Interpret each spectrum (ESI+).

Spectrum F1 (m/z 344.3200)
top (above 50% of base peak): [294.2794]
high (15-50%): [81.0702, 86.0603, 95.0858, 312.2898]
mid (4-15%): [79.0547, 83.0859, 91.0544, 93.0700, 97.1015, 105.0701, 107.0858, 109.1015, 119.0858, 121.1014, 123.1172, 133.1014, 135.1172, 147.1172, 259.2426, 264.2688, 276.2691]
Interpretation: Fragments with one fitting formula: 135.1172 C10H15+, 133.1014 C10H13+, 123.1172 C9H15+, 121.1014 C9H13+, 119.0858 C9H11+, 109.1015 C8H13+, 107.0858 C8H11+, 105.0701 C8H9+, 97.1015 C7H13+, 95.0858 C7H11+, 93.0700 C7H9+, 91.0544 C7H7+, 86.0603 C4H8NO+, 83.0859 C6H11+, 81.0702 C6H9+, 79.0547 C6H7+. No confident formula. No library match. Elutes at 562 s.

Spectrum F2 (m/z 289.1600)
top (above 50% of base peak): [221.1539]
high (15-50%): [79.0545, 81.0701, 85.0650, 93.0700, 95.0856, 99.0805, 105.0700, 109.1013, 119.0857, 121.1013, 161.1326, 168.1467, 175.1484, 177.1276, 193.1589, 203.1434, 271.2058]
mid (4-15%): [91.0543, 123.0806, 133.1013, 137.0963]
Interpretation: Fragments with one fitting formula: 137.0963 C9H13O+, 123.0806 C8H11O+, 121.1013 C9H13+, 119.0857 C9H11+, 109.1013 C8H13+, 105.0700 C8H9+, 99.0805 C6H11O+, 95.0856 C7H11+, 93.0700 C7H9+, 91.0543 C7H7+, 85.0650 C5H9O+, 81.0701 C6H9+, 79.0545 C6H7+. No confident formula. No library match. Elutes at 594 s.

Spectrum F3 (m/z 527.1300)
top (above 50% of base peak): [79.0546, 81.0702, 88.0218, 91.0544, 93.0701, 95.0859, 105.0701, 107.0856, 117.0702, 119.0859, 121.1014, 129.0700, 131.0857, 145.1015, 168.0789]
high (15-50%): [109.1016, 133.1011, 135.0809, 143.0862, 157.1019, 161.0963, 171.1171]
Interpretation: Fragments with one fitting formula: 171.1171 C13H15+, 157.1019 C12H13+, 145.1015 C11H13+, 135.0809 C9H11O+, 133.1011 C10H13+, 131.0857 C10H11+, 129.0700 C10H9+, 121.1014 C9H13+, 119.0859 C9H11+, 117.0702 C9H9+, 109.1016 C8H13+, 107.0856 C8H11+, 105.0701 C8H9+, 95.0859 C7H11+, 93.0701 C7H9+, 91.0544 C7H7+, 81.0702 C6H9+, 79.0546 C6H7+. Often a marker: 91.0544 (benzyl or tropylium); isomers are possible. No confident formula. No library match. Elutes at 580 s.

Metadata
Source given for the study: environmental samples
MS platform: Q Exactive
Extract: solid-phase extraction (PPL)
Setting: coral reef, Moorea
Material: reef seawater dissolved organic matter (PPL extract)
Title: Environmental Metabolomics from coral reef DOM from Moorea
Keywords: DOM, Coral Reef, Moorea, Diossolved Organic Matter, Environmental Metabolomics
